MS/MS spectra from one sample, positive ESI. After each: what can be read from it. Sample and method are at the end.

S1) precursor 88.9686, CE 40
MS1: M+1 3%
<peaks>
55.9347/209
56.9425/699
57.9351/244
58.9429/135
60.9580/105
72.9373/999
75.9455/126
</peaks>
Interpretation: Likely inorganic or metal-containing ion. tR 12.8 min.

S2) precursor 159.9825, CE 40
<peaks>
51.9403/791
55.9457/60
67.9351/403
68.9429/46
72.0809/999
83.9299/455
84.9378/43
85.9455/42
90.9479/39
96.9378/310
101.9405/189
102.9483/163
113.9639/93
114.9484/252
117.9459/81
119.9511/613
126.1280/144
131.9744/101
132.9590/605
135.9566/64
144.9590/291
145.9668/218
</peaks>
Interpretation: Likely inorganic or metal-containing ion. The spectrum may be mixed. tR 12.8 min.

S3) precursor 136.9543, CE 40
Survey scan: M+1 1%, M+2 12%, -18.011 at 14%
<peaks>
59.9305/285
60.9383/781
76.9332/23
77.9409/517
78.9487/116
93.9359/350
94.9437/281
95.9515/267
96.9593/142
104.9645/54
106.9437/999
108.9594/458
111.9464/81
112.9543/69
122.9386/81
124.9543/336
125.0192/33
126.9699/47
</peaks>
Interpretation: Likely inorganic or metal-containing ion. tR 12.8 min.

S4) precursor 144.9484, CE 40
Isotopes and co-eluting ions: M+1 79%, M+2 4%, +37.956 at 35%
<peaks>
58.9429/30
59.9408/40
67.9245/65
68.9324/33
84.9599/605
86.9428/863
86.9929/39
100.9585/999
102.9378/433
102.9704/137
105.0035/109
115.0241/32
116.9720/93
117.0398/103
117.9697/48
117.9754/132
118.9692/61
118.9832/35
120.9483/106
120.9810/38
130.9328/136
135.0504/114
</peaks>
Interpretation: Likely inorganic or metal-containing ion. tR 12.8 min.

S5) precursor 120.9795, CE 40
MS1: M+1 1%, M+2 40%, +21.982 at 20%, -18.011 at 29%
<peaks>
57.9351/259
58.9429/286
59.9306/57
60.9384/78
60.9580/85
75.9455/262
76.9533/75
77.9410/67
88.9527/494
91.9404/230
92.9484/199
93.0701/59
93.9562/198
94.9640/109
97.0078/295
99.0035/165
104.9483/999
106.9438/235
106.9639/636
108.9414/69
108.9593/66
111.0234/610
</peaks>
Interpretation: Likely inorganic or metal-containing ion. tR 12.8 min.

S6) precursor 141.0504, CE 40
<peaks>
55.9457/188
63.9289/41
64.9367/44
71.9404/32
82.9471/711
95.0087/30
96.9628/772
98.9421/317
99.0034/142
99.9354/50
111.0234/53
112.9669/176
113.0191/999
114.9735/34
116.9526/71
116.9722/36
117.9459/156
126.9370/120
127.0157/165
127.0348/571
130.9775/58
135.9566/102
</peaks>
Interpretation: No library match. Formula: undetermined. Neutral losses: C2H4 to 113.0191. The spectrum may be mixed. tR 12.8 min.

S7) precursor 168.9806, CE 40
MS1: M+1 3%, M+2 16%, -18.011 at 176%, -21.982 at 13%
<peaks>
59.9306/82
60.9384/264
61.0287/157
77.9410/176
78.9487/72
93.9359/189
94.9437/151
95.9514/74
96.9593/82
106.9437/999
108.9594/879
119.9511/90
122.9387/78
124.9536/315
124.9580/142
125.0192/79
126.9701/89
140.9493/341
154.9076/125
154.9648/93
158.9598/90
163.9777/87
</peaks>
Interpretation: Likely inorganic or metal-containing ion. tR 12.8 min.

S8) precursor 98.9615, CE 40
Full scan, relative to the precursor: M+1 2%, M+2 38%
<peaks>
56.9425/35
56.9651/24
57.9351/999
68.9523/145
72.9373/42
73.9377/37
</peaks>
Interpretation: Likely inorganic or metal-containing ion. tR 12.8 min.

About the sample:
Organism: Mus musculus
Instrument: Thermo Q Exactive HF hybrid Orbitrap
Treatment: room temperature control 23 C
Material: brown adipose tissue
Time: 2 days
Genotype: wild type
Method: positive mode, BEH C18
Data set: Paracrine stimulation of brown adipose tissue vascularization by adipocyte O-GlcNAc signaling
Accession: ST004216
